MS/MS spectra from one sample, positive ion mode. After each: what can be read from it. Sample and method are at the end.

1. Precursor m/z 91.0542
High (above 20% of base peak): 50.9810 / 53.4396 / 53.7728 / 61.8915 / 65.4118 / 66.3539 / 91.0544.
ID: The ion is C7H7+. A better scan would help confirm this. Much of the strong signal is not assigned to this ion. Retention 3 s. CE 35.

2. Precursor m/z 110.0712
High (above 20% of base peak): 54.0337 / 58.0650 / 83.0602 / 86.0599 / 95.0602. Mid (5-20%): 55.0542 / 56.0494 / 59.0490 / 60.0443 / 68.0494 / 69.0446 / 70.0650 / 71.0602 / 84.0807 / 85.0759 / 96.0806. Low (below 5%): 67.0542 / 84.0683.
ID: C5H8N3+; most likely C5H7N3 as [M+H]+. No structure assigned. Estimated probability 0.84. Retention 14 s. CE 35.
Peaks:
  m/z 83.0602 C4H7N2+ loss of HCN
  m/z 71.0602 C3H7N2+ loss of C2HN
  m/z 70.0650 C4H8N+ loss of CN2
  m/z 69.0446 C3H5N2+ loss of C2H3N
  m/z 68.0494 C4H6N+ loss of CH2N2
  m/z 56.0494 C3H6N+ loss of C2H2N2
  m/z 55.0542 C4H7+ loss of CHN3
  m/z 54.0337 C3H4N+ loss of C2H4N2

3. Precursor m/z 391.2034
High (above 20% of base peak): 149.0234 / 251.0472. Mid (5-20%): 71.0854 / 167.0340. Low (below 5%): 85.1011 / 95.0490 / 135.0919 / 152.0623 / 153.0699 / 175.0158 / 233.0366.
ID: The ion is C22H32O4P+. A better scan would help confirm this. The spectrum may be mixed. Retention 52 s. CE 35.

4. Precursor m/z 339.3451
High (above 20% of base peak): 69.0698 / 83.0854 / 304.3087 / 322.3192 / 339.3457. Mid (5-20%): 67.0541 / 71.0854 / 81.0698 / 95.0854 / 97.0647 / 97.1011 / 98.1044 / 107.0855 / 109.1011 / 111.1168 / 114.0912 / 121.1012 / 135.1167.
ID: Likely the lipid FA 22:1 amide (C22H43NO, [M+H]+). The selected precursor is its M+1 isotope peak. Estimated probability 0.82. Retention 59 s. CE 35.

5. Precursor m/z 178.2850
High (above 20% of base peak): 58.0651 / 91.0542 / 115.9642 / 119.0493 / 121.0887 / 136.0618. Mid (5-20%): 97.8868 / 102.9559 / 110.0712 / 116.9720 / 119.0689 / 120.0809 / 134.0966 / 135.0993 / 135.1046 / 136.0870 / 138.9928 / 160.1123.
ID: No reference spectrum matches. No confident formula. The spectrum may be mixed. Retention 176 s. CE 35.

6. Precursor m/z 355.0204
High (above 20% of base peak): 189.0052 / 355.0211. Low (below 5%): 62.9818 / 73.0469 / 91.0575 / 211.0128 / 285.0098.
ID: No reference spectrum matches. Candidate ion formulas, none certain: C11H12N2NaO8S+ 0.11. Retention 377 s. CE 35.

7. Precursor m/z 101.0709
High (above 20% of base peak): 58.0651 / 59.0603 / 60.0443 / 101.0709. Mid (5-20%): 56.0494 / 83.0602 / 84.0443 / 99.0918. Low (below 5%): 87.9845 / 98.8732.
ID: The ion is C4H9N2O+. A better scan would help confirm this. Estimated probability 0.98. The spectrum may be mixed. Retention 403 s. CE 35.
Peaks:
  m/z 101.0709 precursor
  m/z 84.0443 C4H6NO+ loss of NH3
  m/z 83.0602 C4H7N2+ loss of H2O
  m/z 60.0443 C2H6NO+ loss of C2H3N
  m/z 59.0603 C2H7N2+ loss of C2H2O
  m/z 58.0651 C3H8N+ loss of HNCO
  m/z 56.0494 C3H6N+ loss of CH3NO

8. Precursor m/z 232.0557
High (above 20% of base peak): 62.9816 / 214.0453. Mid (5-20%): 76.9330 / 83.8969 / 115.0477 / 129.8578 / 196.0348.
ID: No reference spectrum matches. No confident formula. Precursor loses H2O to 214.0453, 2 H2O to 196.0348. Retention 412 s. CE 35.

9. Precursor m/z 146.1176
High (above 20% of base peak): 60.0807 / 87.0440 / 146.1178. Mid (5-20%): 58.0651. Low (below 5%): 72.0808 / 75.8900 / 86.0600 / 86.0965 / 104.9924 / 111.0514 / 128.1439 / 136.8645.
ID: [M]+ of C7H16NO2; best candidate, uncertain: Deoxycarnitine, C[N+](C)(C)CCCC(=O)O. Estimated probability 0.61. Retention 479 s. CE 35.
Peaks:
  m/z 146.1178 precursor
  m/z 87.0440 C4H7O2+ loss of C3H9N
  m/z 60.0807 C3H10N+ loss of C4H6O2
  m/z 58.0651 C3H8N+ loss of C4H8O2
Ranked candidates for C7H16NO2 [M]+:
  Deoxycarnitine, C[N+](C)(C)CCCC(=O)O 61%
  Acetylcholine, CC(=O)OCC[N+](C)(C)C 10%
  not listed 29%

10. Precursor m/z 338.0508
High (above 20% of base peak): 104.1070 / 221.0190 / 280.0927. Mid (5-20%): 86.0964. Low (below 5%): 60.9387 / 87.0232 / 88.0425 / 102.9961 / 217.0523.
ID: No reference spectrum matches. No confident formula. By mass alone: 104.1070 C5H14NO+, 86.0964 C5H12N+. Retention 491 s. CE 35.

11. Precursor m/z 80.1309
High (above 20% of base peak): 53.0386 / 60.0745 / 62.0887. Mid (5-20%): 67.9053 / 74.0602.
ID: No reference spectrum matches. No confident formula. Retention 510 s. CE 35.

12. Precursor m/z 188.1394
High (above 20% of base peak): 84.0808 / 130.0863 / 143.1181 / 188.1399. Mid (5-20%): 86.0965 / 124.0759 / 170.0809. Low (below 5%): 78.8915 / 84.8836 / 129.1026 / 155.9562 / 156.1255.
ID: [M+H]+ of C8H17N3O2; best candidate, uncertain: NIL, CC(=N)NCCCCC(N)C(=O)O. Class: Carboxylic acids and derivatives. Estimated probability 0.58. Retention 535 s. CE 35.
Peaks:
  m/z 188.1399 precursor
  m/z 143.1181 C7H15N2O+ loss of CH3NO
  m/z 130.0863 C6H12NO2+ loss of C2H6N2
  m/z 129.1026 C6H13N2O+ loss of C2H5NO
  m/z 124.0759 C7H10NO+ loss of CH8N2O
  m/z 86.0965 C5H12N+
  m/z 84.0808 C5H10N+
Ranked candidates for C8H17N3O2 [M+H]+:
  NIL, CC(=N)NCCCCC(N)C(=O)O 58%
  not listed 42%

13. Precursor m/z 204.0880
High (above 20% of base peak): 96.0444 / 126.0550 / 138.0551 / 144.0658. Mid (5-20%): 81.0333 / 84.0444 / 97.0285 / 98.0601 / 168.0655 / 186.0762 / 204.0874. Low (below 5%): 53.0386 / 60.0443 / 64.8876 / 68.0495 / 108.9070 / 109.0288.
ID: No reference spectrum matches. No confident formula. Precursor loses C2H4O2 to 144.0658. By mass alone: 144.0658 C6H10NO3+, 138.0551 C7H8NO2+, 126.0550 C6H8NO2+, 98.0601 C5H8NO+, 97.0285 C5H5O2+, 96.0444 C5H6NO+, 84.0444 C4H6NO+, 81.0333 C5H5O+. Retention 551 s. CE 35.

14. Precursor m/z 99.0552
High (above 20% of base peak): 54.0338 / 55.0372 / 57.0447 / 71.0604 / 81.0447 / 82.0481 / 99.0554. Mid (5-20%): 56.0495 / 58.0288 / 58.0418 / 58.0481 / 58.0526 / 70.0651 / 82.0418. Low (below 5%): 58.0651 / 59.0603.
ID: C4H7N2O+; most likely C4H6N2O as [M+H]+. No structure assigned. A better scan would help confirm this. Estimated probability 0.89. The spectrum may be mixed. Retention 558 s. CE 35.
Peaks:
  m/z 99.0554 precursor
  m/z 81.0447 C4H5N2+ loss of H2O
  m/z 71.0604 C3H7N2+ loss of CO
  m/z 58.0288 C2H4NO+ loss of C2H3N
  m/z 57.0447 C2H5N2+ loss of C2H2O
  m/z 56.0495 C3H6N+ loss of HNCO
  m/z 54.0338 C3H4N+ loss of CH3NO

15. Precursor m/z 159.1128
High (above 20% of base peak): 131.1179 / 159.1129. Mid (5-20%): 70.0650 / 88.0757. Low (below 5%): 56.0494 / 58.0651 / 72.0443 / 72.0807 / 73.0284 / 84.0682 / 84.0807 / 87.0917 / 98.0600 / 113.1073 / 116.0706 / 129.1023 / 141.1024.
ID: Likely 4-(2-hydroxyethyl)piperazine-1-carbaldehyde, O=CN1CCN(CCO)CC1 (C7H14N2O2, [M+H]+). Class: Diazinanes. Estimated probability 0.74. Retention 600 s. CE 35.
Peaks:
  m/z 159.1129 precursor
  m/z 131.1179 C6H15N2O+ loss of CO
  m/z 88.0757 C4H10NO+ loss of C3H5NO
  m/z 70.0650 C4H8N+ loss of C3H7NO2
Ranked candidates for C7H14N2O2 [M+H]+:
  4-(2-hydroxyethyl)piperazine-1-carbaldehyde, O=CN1CCN(CCO)CC1 74%
  1-(2-hydroxyethyl)-3-methylpiperazin-2-one, CC1NCCN(CCO)C1=O 3%
  not listed 23%

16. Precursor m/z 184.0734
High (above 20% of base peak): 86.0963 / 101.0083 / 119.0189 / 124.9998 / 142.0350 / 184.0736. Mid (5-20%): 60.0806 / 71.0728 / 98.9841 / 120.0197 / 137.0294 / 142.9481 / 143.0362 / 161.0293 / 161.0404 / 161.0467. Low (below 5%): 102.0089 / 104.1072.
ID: The ion is C5H15NO4P+. The spectrum may be mixed. Retention 603 s. CE 35.

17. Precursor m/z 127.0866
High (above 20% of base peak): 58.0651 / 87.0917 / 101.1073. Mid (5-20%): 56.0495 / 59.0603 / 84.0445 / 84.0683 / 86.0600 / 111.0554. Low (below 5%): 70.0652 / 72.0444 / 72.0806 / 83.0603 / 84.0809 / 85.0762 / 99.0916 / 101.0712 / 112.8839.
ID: The ion is C6H11N2O+. May be an in-source fragment. Much of the strong signal is not assigned to this ion. Retention 622 s. CE 35.

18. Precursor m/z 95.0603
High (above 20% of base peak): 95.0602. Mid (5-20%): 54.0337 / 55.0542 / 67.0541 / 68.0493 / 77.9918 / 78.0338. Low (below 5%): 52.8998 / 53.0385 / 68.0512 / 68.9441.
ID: The ion is C5H7N2+. Estimated probability 1.00. Retention 715 s. CE 35.
Peaks:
  m/z 95.0602 precursor
  m/z 78.0338 C5H4N+ loss of NH3
  m/z 68.0493 C4H6N+ loss of HCN
  m/z 55.0542 C4H7+ loss of CN2
  m/z 54.0337 C3H4N+ loss of C2H3N
  m/z 53.0385 C4H5+ loss of CH2N2

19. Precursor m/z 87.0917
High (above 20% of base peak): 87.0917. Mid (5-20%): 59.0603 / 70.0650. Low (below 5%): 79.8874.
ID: C4H11N2+; most likely C4H10N2 as [M+H]+. No structure assigned. Estimated probability 0.89. Retention 813 s. CE 35.
Peaks:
  m/z 87.0917 precursor
  m/z 70.0650 C4H8N+ loss of NH3
  m/z 59.0603 C2H7N2+ loss of C2H4
Ranked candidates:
  2-methylcyclopropane-1,1-diamine, CC1CC1(N)N as [M+H]+ 14%
  2-methylazetidin-2-amine, CC1(N)CCN1 as [M+H]+ 6%
  1,2-dimethylaziridin-1-ium-1-amine, CC1C[N+]1(C)N as [M]+ 5%
  not listed 75%

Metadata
Sample origin: Homo sapiens
Mass spectrometer: Thermo Orbitrap Fusion Lumos Tribrid
Sample: clinical group: leukemia; material: pre-infusion CD19 CAR-T cells; method: HILIC positive mode; sample source: CAR-T cells; outcome: Long term responders
Title: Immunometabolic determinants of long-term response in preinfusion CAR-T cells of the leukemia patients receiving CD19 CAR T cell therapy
